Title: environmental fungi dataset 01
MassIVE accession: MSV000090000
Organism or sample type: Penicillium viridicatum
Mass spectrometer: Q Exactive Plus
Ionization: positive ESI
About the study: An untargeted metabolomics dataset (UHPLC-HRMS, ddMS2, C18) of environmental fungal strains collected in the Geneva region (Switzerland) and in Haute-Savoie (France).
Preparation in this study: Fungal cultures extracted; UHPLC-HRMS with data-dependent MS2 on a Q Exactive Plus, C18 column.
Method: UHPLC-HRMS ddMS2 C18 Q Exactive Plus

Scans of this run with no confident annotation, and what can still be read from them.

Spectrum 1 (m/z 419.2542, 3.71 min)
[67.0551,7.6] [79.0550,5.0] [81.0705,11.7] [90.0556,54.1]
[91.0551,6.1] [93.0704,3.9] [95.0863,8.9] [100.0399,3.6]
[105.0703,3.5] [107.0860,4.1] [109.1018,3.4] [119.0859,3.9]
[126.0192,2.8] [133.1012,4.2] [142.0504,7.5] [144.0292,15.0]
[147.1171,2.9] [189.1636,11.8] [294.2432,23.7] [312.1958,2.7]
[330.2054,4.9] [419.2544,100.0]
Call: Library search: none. No formula scored well. Small ions: 147.1171 C11H15+, 144.0292 C5H6NO4+, 142.0504 C6H8NO3+, 133.1012 C10H13+, 126.0192 C5H4NO3+, 119.0859 C9H11+, 109.1018 C8H13+, 107.0860 C8H11+, 105.0703 C8H9+, 100.0399 C4H6NO2+, 93.0704 C7H9+.

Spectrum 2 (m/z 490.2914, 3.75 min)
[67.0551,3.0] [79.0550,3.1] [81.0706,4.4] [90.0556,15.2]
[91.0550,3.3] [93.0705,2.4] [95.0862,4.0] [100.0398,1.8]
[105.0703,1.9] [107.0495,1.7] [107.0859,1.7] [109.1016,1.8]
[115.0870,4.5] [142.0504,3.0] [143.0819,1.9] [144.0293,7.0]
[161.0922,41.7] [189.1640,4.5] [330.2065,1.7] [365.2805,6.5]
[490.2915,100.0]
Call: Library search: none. No formula scored well. Small ions: 161.0922 C6H13N2O3+, 144.0293 C5H6NO4+, 142.0504 C6H8NO3+, 115.0870 C5H11N2O+, 93.0705 C7H9+.

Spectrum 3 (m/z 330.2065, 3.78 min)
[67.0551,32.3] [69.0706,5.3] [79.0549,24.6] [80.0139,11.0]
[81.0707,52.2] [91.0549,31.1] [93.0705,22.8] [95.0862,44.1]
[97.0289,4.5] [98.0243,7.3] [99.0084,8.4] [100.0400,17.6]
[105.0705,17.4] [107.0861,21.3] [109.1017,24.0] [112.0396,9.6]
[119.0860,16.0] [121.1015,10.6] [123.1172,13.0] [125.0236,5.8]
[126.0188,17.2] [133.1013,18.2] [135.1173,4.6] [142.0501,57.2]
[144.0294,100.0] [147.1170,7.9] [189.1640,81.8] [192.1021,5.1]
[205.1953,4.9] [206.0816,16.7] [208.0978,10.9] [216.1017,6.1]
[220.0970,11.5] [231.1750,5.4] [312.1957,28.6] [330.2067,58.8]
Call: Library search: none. No formula scored well. Small ions: 147.1170 C11H15+, 142.0501 C6H8NO3+, 133.1013 C10H13+, 126.0188 C5H4NO3+, 125.0236 C6H5O3+, 123.1172 C9H15+, 121.1015 C9H13+, 119.0860 C9H11+, 112.0396 C5H6NO2+, 109.1017 C8H13+, 107.0861 C8H11+, 105.0705 C8H9+, 100.0400 C4H6NO2+, 98.0243 C4H4NO2+, 93.0705 C7H9+, 91.0549 C7H7+.

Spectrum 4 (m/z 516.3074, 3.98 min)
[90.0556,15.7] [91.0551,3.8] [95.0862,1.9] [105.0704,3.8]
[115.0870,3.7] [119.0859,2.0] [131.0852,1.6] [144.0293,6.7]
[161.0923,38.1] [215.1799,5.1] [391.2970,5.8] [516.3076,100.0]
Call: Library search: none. No formula scored well. Small ions: 161.0923 C6H13N2O3+, 144.0293 C5H6NO4+, 119.0859 C9H11+, 115.0870 C5H11N2O+, 105.0704 C8H9+.

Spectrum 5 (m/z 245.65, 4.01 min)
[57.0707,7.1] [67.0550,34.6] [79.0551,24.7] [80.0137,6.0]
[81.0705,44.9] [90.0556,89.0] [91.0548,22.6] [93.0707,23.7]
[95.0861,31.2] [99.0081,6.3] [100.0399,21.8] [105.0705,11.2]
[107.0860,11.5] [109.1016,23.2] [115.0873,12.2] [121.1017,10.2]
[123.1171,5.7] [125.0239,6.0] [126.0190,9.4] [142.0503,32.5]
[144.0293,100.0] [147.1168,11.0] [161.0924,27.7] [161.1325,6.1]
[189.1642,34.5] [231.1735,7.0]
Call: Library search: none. No formula scored well.

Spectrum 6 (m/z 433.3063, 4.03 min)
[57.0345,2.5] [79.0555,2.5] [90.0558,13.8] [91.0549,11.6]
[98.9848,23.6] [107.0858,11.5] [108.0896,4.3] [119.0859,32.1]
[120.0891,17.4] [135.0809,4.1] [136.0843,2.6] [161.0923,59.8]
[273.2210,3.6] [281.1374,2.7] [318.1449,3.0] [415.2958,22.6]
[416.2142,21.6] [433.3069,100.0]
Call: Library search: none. No formula scored well. Small ions: 161.0923 C6H13N2O3+, 135.0809 C9H11O+, 119.0859 C9H11+, 107.0858 C8H11+.

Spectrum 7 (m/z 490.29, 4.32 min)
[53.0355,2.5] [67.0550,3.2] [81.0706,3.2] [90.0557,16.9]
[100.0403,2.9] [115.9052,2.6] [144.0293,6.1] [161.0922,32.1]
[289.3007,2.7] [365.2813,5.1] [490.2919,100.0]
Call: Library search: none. No formula scored well. Small ions: 161.0922 C6H13N2O3+, 144.0293 C5H6NO4+.
